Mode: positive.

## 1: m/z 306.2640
289.237|5 [C16H33O4+ loss of NH3] / 289.185|1 / 288.202|1 / 217.180|2 / 213.148|2 / 199.133|2 / 177.128|59 / 145.122|100 [C8H17O2+] / 137.096|2 / 135.080|1 / 130.159|23 / 128.143|1 / 127.075|1 / 119.086|2 / 109.101|3 / 99.044|2 / 95.085|3 / 81.070|1
Call: Ion formula probably C16H36NO4+. This scan alone may not settle the call. Confidence 0.74. Retention time: 568 s.

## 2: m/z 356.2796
338.284|47 / 177.068|100 / 177.049|29 / 163.133|69 [C8H19O3+] / 159.039|23 / 153.091|33 [C9H13O2+] / 151.112|20 [C10H15O+] / 133.101|23 [C10H13+] / 125.096|17 [C8H13O+] / 123.080|30 [C8H11O+] / 111.080|18 [C7H11O+] / 109.101|21 [C8H13+] / 107.086|33 [C8H11+] / 107.070|23 [C4H11O3+] / 95.086|43 [C7H11+] / 93.070|43 [C7H9+] / 89.060|25 / 81.070|27 [C6H9+]
Call: Ion C20H38NO4+, likely [M+NH4]+ of C20H34O4; structure open. Confidence 0.88. Retention time: 568 s.

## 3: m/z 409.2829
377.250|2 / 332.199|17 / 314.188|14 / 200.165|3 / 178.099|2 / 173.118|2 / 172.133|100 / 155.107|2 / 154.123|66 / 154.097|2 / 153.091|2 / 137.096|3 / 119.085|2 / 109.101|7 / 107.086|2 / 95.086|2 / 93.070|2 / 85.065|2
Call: Fragments with one fitting formula: 172.133 C9H18NO2+, 154.123 C9H16NO+, 109.101 C8H13+. Retention time: 569 s.

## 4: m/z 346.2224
311.185|15 [C17H27O5+ loss of H2O + NH3] / 265.216|12 / 233.190|50 [C16H25O+] / 174.992|16 / 171.102|29 [C9H15O3+] / 167.107|20 [C10H15O2+] / 157.122|28 [C9H17O2+] / 143.107|100 [C8H15O2+] / 125.096|45 [C8H13O+] / 114.128|41 / 113.060|65 [C6H9O2+] / 107.086|33 [C8H11+] / 98.984|88 / 97.101|11 [C7H13+] / 95.086|18 [C7H11+] / 93.070|11 [C7H9+] / 85.065|11 [C5H9O+] / 81.070|14 [C6H9+]
Call: The ion is C17H32NO6+. This scan alone may not settle the call. Confidence 0.92. Retention time: 569 s.

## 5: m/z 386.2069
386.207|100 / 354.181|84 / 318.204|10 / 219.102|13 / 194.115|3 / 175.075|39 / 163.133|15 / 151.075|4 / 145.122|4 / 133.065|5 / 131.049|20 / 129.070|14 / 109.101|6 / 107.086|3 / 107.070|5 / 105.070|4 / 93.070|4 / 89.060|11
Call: Precursor loses CH4O to 354.181. Fragments with one fitting formula: 163.133 C8H19O3+, 145.122 C8H17O2+, 129.070 C10H9+, 109.101 C8H13+, 107.070 C4H11O3+, 89.060 C4H9O2+. Retention time: 569 s.

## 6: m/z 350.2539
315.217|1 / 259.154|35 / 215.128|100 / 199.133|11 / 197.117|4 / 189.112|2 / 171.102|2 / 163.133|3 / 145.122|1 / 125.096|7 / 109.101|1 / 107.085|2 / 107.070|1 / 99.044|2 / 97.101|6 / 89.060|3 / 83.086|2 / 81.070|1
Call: The ion is C17H36NO6+. Some main peaks are unassigned, so the spectrum may be mixed. Retention time: 571 s.

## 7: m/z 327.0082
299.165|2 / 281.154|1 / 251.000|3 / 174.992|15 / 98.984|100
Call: Ion formula probably C9H19Cl3O4P+. Confidence 0.80. Retention time: 572 s.
Structure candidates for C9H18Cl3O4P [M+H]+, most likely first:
- Tris(2-chloropropyl) phosphate, CC(Cl)COP(=O)(OCC(C)Cl)OCC(C)Cl, p=0.39
- Tris(1-chloro-2-propyl)phosphate, CC(CCl)OP(=O)(OC(C)CCl)OC(C)CCl, p=0.17
- bis(1-chloropropan-2-yl) 2-chloropropyl phosphate, CC(Cl)COP(=O)(OC(C)CCl)OC(C)CCl, p=0.06
- 1-chloropropan-2-yl bis(2-chloropropyl) phosphate, CC(Cl)COP(=O)(OCC(C)Cl)OC(C)CCl, p=0.04
- Tris(3-chloropropyl) phosphate, O=P(OCCCCl)(OCCCCl)OCCCCl, p=0.04
- other, p=0.30

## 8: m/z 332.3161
332.317|100 [C19H42NO3+ (precursor)] / 284.295|5 [C18H38NO+ loss of CH4O2] / 172.133|13 [C9H18NO2+] / 154.123|17 [C9H16NO+] / 153.091|22 / 127.112|16 [C8H15O+] / 122.081|65 [C4H12NO3+] / 118.086|5 [C5H12NO2+] / 115.075|6 [C6H11O2+] / 109.101|5 [C8H13+] / 107.086|9 [C8H11+] / 98.984|7 / 95.086|5 [C7H11+] / 93.070|6 [C7H9+] / 88.076|6 [C4H10NO+] / 86.060|6 [C4H8NO+] / 85.101|12 [C6H13+] / 85.065|4 [C5H9O+]
Call: Ion formula probably C19H42NO3+. Confidence 0.67. Retention time: 575 s.

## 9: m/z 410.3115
343.248|12 [C19H35O5+ loss of CH9NO2] / 289.201|12 / 199.133|11 [C11H19O3+] / 189.149|100 [C10H21O3+] / 187.133|24 [C10H19O3+] / 173.117|46 [C9H17O3+] / 172.133|40 [C9H18NO2+] / 155.107|54 [C9H15O2+] / 145.122|13 [C8H17O2+] / 139.112|14 [C9H15O+] / 137.096|28 [C9H13O+] / 119.086|13 [C9H11+] / 117.091|14 [C6H13O2+] / 109.101|42 [C8H13+] / 101.096|88 [C6H13O+] / 95.086|12 [C7H11+] / 89.060|37 [C4H9O2+] / 83.086|28 [C6H11+]
Call: Ion formula probably C20H44NO7+. Confidence 0.56. Retention time: 577 s.

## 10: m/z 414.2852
225.149|10 [C13H21O3+] / 207.138|100 [C13H19O2+] / 189.127|24 [C13H17O+] / 171.117|3 / 165.127|5 [C11H17O+] / 153.091|4 [C9H13O2+] / 149.096|9 [C10H13O+] / 147.117|4 / 137.096|6 [C9H13O+] / 135.080|6 [C9H11O+] / 125.096|3 / 123.080|3 / 109.065|3 / 107.086|7 [C8H11+] / 99.044|15 [C5H7O2+] / 95.049|5 [C6H7O+] / 93.070|4 [C7H9+] / 85.065|3
Call: Ion C22H40NO6+, likely [M+NH4]+ of C22H36O6; structure open. Confidence 0.87. Retention time: 578 s.

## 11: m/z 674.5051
447.349|1 / 291.217|3 / 272.295|2 / 251.186|1 / 233.175|13 [C12H25O4+] / 175.133|40 [C9H19O3+] / 173.118|1 / 159.138|2 / 157.123|1 / 135.101|1 / 117.091|100 [C6H13O2+] / 115.075|19 [C6H11O2+] / 101.096|4 [C6H13O+] / 99.080|5 [C6H11O+] / 97.065|3 / 87.044|2
Call: [M+NH4]+ of C33H68O12, probably PPG (11), CC(O)COC(C)COC(C)COC(C)COC(C)COC(C)COC(C)COC(C)COC(C)COC(C)COC(C)CO. Confidence 0.71. Retention time: 579 s.
Structure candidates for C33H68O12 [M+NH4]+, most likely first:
- PPG (11), CC(O)COC(C)COC(C)COC(C)COC(C)COC(C)COC(C)COC(C)COC(C)COC(C)COC(C)CO, p=0.71
- other, p=0.29

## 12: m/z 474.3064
301.201|22 [C16H29O5+] / 261.149|21 / 243.138|14 [C16H19O2+] / 199.133|29 [C11H19O3+] / 185.117|15 [C10H17O3+] / 177.091|10 [C11H13O2+] / 173.117|10 [C9H17O3+] / 161.117|85 [C8H17O3+] / 155.107|10 [C9H15O2+] / 149.060|23 [C9H9O2+] / 147.102|93 [C7H15O3+] / 133.065|12 [C9H9O+] / 121.065|100 [C8H9O+] / 117.091|28 [C6H13O2+] / 109.101|12 [C8H13+] / 103.075|30 [C5H11O2+] / 95.086|17 [C7H11+] / 93.070|20 [C7H9+]
Call: Ion C24H44NO8+, likely [M+NH4]+ of C24H40O8; structure open. This scan alone may not settle the call. Confidence 0.77. Retention time: 580 s.

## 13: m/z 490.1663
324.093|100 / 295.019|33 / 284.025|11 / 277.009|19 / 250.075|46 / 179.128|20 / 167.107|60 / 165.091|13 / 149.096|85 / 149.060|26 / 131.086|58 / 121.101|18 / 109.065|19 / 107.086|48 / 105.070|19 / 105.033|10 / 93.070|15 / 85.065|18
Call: Fragments with one fitting formula: 167.107 C10H15O2+, 165.091 C10H13O2+, 149.096 C10H13O+, 131.086 C10H11+, 109.065 C7H9O+, 107.086 C8H11+, 105.070 C8H9+, 93.070 C7H9+, 85.065 C5H9O+. Retention time: 581 s.

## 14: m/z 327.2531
309.245|12 / 295.227|19 [C18H31O3+ loss of CH4O] / 277.216|32 [C18H29O2+ loss of CH6O2] / 215.068|26 / 183.138|12 [C11H19O2+] / 174.992|15 / 165.128|10 [C11H17O+] / 155.107|10 [C9H15O2+] / 139.112|12 [C9H15O+] / 121.101|18 / 113.096|30 [C7H13O+] / 107.086|10 [C8H11+] / 103.075|100 [C5H11O2+] / 98.984|93 / 95.086|18 [C7H11+] / 93.070|11 [C7H9+] / 85.101|31 [C6H13+] / 81.070|12 [C6H9+]
Call: Ion C19H35O4+, likely [M+H]+ of C19H34O4; structure open. Confidence 0.81. Retention time: 582 s.

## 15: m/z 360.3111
298.310|63 [C19H40NO+ loss of CH2O3] / 247.206|56 [C17H27O+] / 191.179|18 [C14H23+] / 177.128|26 [C12H17O+] / 163.112|27 [C11H15O+] / 151.112|21 [C10H15O+] / 135.117|46 [C10H15+] / 135.081|13 [C9H11O+] / 133.101|24 [C10H13+] / 125.096|13 [C8H13O+] / 121.101|14 / 114.128|100 / 109.101|19 [C8H13+] / 107.086|29 [C8H11+] / 95.086|24 [C7H11+] / 93.070|29 [C7H9+] / 85.101|16 [C6H13+] / 83.086|13 [C6H11+]
Call: Ion formula probably C20H42NO4+. This scan alone may not settle the call. Confidence 0.80. Retention time: 583 s.

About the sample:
Source given for the study: environmental samples
MS platform: Q Exactive
Study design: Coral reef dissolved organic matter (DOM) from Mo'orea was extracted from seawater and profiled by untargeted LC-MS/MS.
Material: seawater DOM (PPL extract)
Method: Q Exactive LC-MS/MS, PPL extract
Setting: coral reef, Mo'orea
Study: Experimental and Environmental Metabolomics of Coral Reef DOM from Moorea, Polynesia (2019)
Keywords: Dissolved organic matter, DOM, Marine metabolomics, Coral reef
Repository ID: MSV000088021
